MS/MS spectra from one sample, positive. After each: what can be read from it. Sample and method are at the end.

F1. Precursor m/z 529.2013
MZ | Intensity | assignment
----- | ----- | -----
156.081 | 43 | C11H10N+
188.070 | 77 | C11H10NO2+
229.098 | 100 | C13H13N2O2+
230.077 | 27 | C10H14O6+•
276.118 | 88 | 
296.098 | 29 | C10H18NO9+
313.123 | 28 | C10H21N2O9+
331.129 | 37 | C17H19N2O5+ (C6H14O7 lost)
332.111 | 65 | C17H18NO6+ (C6H15NO6 lost)
349.144 | 74 | 
Ion formula probably C23H33N2O12+. (p = 0.54). RT 0.5 min.
Chance of each structure for C23H32N2O12 [M+H]+: NC(Cc1c[nH]c2ccccc12)C(=O)OC1C(OC2(CO)OC(CO)C(O)C2O)OC(CO)C(O)C1O 18% | something else 82%

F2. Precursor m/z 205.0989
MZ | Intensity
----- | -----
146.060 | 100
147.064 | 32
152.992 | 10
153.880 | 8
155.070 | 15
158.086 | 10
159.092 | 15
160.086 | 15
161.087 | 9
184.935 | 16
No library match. Formula: undetermined. Precursor loses CH2O2 to 159.092. RT 0.6 min.

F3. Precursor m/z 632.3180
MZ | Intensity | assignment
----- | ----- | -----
197.131 | 35 | 
215.143 | 68 | C15H19O+
225.127 | 33 | C16H17O+
231.100 | 18 | 
241.084 | 39 | 
243.131 | 100 | C6H19N4O6+
259.093 | 56 | C10H15N2O6+
354.174 | 17 | 
372.179 | 18 | 
477.075 | 13 | 
C27H46N5O12+; most likely C27H45N5O12 as [M+H]+. No structure assigned. This scan alone may not settle the call. (p = 0.77). RT 3.0 min.

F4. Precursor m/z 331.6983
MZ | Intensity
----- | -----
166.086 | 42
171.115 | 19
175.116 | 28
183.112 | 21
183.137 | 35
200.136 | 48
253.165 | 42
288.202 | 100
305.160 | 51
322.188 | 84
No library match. Formula: undetermined. RT 3.7 min.

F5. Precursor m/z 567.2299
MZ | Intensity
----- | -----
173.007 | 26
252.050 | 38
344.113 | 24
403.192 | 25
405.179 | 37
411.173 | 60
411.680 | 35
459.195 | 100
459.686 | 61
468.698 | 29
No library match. Formula: undetermined. Precursor loses C6H10O5 to 405.179. RT 3.8 min.

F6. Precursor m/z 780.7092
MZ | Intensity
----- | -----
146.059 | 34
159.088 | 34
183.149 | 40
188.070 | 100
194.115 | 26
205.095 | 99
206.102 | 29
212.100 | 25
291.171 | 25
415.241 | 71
Ion formula probably C48H94NO6+. RT 4.3 min.

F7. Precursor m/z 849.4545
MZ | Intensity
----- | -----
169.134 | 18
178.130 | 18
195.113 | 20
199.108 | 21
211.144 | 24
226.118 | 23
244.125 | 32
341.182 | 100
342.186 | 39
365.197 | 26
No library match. Formula: undetermined. By mass alone: 169.134 C9H17N2O+. RT 5.0 min.

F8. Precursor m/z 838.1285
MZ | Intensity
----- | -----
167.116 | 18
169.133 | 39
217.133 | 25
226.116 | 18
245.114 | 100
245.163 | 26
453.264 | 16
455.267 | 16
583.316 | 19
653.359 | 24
Ion formula probably C24H39N7O18P3S+. (p = 0.54). RT 5.1 min.
Chance of each structure for C24H38N7O18P3S [M+H]+: Malonyl-CoA semialdehyde, CC(C)(COP(=O)(O)OP(=O)(O)OCC1OC(n2cnc3c(N)ncnc32)C(O)C1OP(=O)(O)O)C(O)C(=O)NCCC(=O)NCCSC(=O)CC=O 13% | something else 87%

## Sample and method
Run type: medium control
Extract: acetonitrile
Method: Bruker compact qTOF, 90% methanol
Medium: 10% cheese curd agar
Data set: 20200311 Pseudomonas psychrophila sp JB418 MS2
Repository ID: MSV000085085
